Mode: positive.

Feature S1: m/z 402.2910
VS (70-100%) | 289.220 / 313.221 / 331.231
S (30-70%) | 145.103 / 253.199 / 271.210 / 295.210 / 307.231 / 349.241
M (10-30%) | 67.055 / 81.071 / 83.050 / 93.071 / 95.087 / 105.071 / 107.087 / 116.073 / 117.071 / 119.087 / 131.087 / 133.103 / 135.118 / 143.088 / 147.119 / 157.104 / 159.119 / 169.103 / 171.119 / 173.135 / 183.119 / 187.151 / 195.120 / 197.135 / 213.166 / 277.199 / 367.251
Precursor loses H2O + NH3 to 367.251. Small ions: 95.087 C7H11+, 93.071 C7H9+, 83.050 C5H7O+, 81.071 C6H9+, 67.055 C5H7+. No confident formula. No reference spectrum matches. It comes off at 4.6 min.

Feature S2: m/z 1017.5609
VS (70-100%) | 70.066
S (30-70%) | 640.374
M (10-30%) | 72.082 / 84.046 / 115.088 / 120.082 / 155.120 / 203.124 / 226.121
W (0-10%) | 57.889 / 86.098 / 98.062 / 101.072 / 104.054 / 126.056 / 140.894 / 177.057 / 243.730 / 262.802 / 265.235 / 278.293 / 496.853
Small ions: 101.072 C4H9N2O+, 84.046 C4H6NO+, 72.082 C4H10N+, 70.066 C4H8N+. Possible markers: 70.066 (proline immonium). No confident formula. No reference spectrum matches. It comes off at 4.8 min.

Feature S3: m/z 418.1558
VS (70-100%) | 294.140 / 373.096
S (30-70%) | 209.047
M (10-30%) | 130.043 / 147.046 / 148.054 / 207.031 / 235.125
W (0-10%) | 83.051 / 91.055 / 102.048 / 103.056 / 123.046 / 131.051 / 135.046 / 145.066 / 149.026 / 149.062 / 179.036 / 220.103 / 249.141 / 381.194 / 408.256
Precursor loses C2H7N to 373.096. Small ions: 91.055 C7H7+. No confident formula. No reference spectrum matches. It comes off at 4.7 min.

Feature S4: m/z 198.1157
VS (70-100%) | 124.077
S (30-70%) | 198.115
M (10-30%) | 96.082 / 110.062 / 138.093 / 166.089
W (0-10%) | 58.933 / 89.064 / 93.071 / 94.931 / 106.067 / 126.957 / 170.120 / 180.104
Precursor loses CH4O to 166.089, C2H4O2 to 138.093. Small ions: 96.082 C6H10N+. No confident formula. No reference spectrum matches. It comes off at 4.6 min.

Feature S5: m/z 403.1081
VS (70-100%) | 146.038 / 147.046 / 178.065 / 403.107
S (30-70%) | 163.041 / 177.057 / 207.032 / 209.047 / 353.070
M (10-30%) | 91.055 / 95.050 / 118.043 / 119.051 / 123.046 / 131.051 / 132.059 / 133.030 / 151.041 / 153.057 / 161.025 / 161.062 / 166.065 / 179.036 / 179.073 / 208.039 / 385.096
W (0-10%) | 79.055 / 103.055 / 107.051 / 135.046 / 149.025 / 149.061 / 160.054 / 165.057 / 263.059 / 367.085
Precursor loses H2O to 385.096. Small ions: 103.055 C8H7+, 95.050 C6H7O+, 91.055 C7H7+, 79.055 C6H7+. No confident formula. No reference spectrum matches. It comes off at 4.7 min.

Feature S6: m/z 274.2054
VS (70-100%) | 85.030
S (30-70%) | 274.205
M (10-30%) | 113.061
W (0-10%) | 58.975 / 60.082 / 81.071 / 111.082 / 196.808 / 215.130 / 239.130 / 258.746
Small ions: 81.071 C6H9+, 60.082 C3H10N+. No confident formula. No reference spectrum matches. It comes off at 4.8 min.

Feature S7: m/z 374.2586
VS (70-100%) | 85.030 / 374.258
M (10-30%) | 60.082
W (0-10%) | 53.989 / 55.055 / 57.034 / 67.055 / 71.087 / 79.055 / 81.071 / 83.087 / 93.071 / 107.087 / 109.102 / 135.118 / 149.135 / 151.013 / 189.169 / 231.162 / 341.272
Small ions: 135.118 C10H15+, 109.102 C8H13+, 85.030 C4H5O2+, 83.087 C6H11+, 60.082 C3H10N+, 57.034 C3H5O+, 55.055 C4H7+. Possible markers: 85.030 (the acylcarnitine marker). No confident formula. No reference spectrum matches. It comes off at 4.9 min.

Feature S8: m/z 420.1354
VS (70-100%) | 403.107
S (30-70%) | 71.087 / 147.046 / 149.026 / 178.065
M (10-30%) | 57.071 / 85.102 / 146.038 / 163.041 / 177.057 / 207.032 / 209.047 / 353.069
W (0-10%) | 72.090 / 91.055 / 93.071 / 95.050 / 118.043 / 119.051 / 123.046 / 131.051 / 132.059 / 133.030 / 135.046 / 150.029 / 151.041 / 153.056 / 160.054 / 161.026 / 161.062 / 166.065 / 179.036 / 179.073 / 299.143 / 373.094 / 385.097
Precursor loses NH3 to 403.107. Small ions: 95.050 C6H7O+, 91.055 C7H7+, 85.102 C6H13+, 71.087 C5H11+, 57.071 C4H9+. Formula candidates: C21H23N3NaO3S+ (100% of fragment height). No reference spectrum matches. It comes off at 4.7 min.

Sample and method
Source: Mus musculus
Instrument: Q Exactive
Title: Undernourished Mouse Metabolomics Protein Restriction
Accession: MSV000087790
